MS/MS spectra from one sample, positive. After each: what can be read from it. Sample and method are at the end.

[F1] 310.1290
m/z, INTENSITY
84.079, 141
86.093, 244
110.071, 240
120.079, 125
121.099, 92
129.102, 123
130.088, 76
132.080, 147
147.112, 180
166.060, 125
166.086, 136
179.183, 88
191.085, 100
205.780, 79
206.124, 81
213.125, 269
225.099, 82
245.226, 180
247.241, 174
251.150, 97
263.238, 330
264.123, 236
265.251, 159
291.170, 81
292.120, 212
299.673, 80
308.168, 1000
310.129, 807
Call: Losses from the precursor: CH2O2 to 264.123. Composition C15H20NO6+; not identified further. A better scan would help confirm this. Much of the strong signal is not assigned to this ion. Observed at 1.5 min.

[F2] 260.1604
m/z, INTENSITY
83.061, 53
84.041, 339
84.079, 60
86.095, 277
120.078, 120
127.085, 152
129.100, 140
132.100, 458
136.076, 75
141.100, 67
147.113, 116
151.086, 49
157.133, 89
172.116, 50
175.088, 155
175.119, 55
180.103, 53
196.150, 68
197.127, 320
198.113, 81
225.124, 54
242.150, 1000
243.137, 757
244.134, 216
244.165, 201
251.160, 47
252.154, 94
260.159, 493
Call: Composition C11H22N3O4+; not identified further. A better scan would help confirm this. Observed at 1.6 min.

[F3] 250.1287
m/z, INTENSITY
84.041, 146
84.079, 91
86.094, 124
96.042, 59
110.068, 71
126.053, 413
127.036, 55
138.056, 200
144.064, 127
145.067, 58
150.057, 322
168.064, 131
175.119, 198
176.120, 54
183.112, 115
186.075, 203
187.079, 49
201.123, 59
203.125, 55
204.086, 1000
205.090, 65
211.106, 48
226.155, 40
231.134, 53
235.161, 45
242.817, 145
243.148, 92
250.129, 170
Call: Losses from the precursor: C2H6O to 204.086. Peaks explained: 204.086 C8H14NO5+, 186.075 C8H12NO4+, 168.064 C8H10NO3+. Tentative composition C10H20NO6+. Confidence 0.56. Observed at 1.6 min.
Chance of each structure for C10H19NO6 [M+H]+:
CCOC1OC(CO)C(O)C(O)C1NC(C)=O (22%)
COC1OC(CO)C(O)C(OC)C1NC(C)=O (11%)
something else (67%)

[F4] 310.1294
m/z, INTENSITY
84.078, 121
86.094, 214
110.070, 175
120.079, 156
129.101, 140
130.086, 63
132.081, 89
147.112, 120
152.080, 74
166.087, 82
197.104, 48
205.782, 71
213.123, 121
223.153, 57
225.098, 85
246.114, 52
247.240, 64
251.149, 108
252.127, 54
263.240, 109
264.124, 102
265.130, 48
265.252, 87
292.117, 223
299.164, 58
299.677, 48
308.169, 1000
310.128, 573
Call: Losses from the precursor: H2O to 292.117, CH2O2 to 264.124. Tentative composition C15H20NO6+. A better scan would help confirm this. Observed at 1.6 min.

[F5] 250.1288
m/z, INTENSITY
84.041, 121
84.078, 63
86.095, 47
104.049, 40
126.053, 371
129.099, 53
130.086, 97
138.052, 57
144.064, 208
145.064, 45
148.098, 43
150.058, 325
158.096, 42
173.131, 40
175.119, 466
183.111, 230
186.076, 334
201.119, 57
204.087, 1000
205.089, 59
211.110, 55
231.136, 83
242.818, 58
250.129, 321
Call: Losses from the precursor: C2H6O to 204.087. Likely formula C10H19NO6 ([M+H]+, ion C10H20NO6+). A better scan would help confirm this. Confidence 0.76. Observed at 1.6 min.
Chance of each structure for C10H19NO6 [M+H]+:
COC1OC(CO)C(O)C(OC)C1NC(C)=O (15%)
CCOC1OC(CO)C(O)C(O)C1NC(C)=O (9%)
something else (76%)

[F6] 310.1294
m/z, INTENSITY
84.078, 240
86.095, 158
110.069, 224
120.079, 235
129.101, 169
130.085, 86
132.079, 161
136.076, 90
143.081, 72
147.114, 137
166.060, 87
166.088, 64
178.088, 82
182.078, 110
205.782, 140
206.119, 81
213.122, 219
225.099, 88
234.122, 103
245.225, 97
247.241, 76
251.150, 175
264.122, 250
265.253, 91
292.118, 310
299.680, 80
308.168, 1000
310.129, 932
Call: Losses from the precursor: H2O to 292.118, CH2O2 to 264.122. Composition C15H20NO6+; not identified further. A better scan would help confirm this. Observed at 1.6 min.

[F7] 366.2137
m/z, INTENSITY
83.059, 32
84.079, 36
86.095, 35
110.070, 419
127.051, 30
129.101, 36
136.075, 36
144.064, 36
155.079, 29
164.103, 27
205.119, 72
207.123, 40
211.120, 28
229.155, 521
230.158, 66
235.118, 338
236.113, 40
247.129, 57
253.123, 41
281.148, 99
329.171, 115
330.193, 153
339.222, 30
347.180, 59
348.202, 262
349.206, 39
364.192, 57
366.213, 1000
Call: Losses from the precursor: H2O to 348.202. Main product ions: 235.118 C11H15N4O2+, 229.155 C11H21N2O3+, 110.070 C5H8N3+. Likely formula C17H27N5O4 ([M+H]+, ion C17H28N5O4+). Confidence 0.80. Observed at 1.6 min.
Chance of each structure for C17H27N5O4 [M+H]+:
CCC(C)C(NC(=O)C1CCCN1C(=O)C(N)Cc1cnc[nH]1)C(=O)O (21%)
CC(C)CC(NC(=O)C1CCCN1C(=O)C(N)Cc1cnc[nH]1)C(=O)O (16%)
COC(=O)C(NC(=O)C1CCCN1C(=O)C(N)Cc1cnc[nH]1)C(C)C (in silico) (4%)
something else (59%)

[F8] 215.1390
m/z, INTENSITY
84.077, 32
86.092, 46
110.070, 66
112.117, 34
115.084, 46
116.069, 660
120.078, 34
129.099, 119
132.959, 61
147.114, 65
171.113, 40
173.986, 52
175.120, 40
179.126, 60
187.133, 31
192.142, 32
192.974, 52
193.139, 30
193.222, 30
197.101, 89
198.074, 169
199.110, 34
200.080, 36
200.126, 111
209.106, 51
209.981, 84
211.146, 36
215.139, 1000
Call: Assigned ions: 171.113 C8H15N2O2+, 116.069 C5H10NO2+. Likely formula C10H18N2O3 ([M+H]+, ion C10H19N2O3+). Confidence 0.71. Observed at 1.6 min.

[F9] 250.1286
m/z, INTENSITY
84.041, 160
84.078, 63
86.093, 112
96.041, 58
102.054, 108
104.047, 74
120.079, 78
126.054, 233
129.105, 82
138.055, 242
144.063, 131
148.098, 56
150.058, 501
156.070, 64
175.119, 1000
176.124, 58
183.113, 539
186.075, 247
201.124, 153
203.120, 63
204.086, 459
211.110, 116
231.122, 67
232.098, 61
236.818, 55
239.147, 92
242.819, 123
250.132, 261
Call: Losses from the precursor: C2H6O to 204.086. Likely formula C10H19NO6 ([M+H]+, ion C10H20NO6+). A better scan would help confirm this. Confidence 0.77. Observed at 1.6 min.
Chance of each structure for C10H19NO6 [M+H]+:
CCOC1OC(CO)C(O)C(O)C1NC(C)=O (15%)
COC1OC(CO)C(O)C(OC)C1NC(C)=O (6%)
something else (79%)

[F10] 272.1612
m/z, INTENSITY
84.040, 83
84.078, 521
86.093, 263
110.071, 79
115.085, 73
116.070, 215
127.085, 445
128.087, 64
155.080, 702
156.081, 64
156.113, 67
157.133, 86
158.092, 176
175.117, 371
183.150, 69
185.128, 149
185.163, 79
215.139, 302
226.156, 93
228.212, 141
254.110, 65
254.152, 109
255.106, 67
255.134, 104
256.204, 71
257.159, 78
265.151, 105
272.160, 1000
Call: Losses from the precursor: NH3 to 255.134, CH2O2 to 226.156. Tentative composition C12H22N3O4+. A better scan would help confirm this. Observed at 1.6 min.

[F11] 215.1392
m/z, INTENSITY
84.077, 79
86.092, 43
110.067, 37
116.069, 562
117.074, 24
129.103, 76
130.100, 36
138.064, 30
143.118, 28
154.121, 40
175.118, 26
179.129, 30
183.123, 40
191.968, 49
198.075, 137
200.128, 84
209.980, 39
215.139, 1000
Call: Likely formula C10H18N2O3 ([M+H]+, ion C10H19N2O3+). Observed at 1.6 min.

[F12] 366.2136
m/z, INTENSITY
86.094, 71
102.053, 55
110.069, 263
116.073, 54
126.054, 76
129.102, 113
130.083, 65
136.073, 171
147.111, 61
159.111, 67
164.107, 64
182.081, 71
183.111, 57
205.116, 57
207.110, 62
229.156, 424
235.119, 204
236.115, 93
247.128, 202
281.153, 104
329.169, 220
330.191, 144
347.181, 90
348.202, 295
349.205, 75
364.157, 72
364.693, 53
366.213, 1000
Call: Losses from the precursor: H2O to 348.202, 2 H2O to 330.191. Assigned ions: 348.202 C17H26N5O3+, 330.191 C17H24N5O2+, 235.119 C11H15N4O2+, 129.102 C6H13N2O+. Tentative composition C17H28N5O4+. Confidence 0.56. Observed at 1.6 min.
Chance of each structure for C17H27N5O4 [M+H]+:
CC(C)CC(NC(=O)C1CCCN1C(=O)C(N)Cc1cnc[nH]1)C(=O)O (15%)
CCC(C)C(NC(=O)C1CCCN1C(=O)C(N)Cc1cnc[nH]1)C(=O)O (7%)
CCC(C)C(N)C(=O)NC(Cc1cnc[nH]1)C(=O)N1CCCC1C(=O)O (4%)
COC(=O)C(NC(=O)C1CCCN1C(=O)C(N)Cc1cnc[nH]1)C(C)C (in silico) (3%)
something else (71%)

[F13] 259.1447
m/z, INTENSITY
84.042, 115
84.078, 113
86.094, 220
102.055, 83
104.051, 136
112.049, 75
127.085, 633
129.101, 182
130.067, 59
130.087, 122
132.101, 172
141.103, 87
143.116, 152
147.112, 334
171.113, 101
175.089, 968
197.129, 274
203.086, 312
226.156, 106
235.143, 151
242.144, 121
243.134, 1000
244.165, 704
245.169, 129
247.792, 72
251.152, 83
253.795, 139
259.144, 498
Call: By mass alone: 147.112 C6H15N2O2+, 102.055 C4H8NO2+. Observed at 1.6 min.

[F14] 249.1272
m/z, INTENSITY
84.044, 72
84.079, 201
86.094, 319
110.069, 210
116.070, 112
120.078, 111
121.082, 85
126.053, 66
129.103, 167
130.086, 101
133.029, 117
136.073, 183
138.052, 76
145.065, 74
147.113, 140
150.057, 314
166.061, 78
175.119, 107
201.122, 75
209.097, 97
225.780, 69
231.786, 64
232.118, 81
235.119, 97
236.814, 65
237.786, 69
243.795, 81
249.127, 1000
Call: Losses from the precursor: CH4S to 201.122. Composition C10H21N2O3S+; not identified further. A better scan would help confirm this. Observed at 1.6 min.

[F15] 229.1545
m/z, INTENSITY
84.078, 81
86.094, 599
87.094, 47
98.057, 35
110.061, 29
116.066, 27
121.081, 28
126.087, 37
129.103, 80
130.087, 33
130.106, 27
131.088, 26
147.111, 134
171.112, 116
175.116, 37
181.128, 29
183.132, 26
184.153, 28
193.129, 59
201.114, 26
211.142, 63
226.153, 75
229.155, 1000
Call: Fragments: 171.112 C8H15N2O2+, 129.103 C6H13N2O+. Tentative composition C11H21N2O3+. Possibly formed in the source. Observed at 1.6 min.

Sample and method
Source: Mus musculus
Instrument: maXis
Preparation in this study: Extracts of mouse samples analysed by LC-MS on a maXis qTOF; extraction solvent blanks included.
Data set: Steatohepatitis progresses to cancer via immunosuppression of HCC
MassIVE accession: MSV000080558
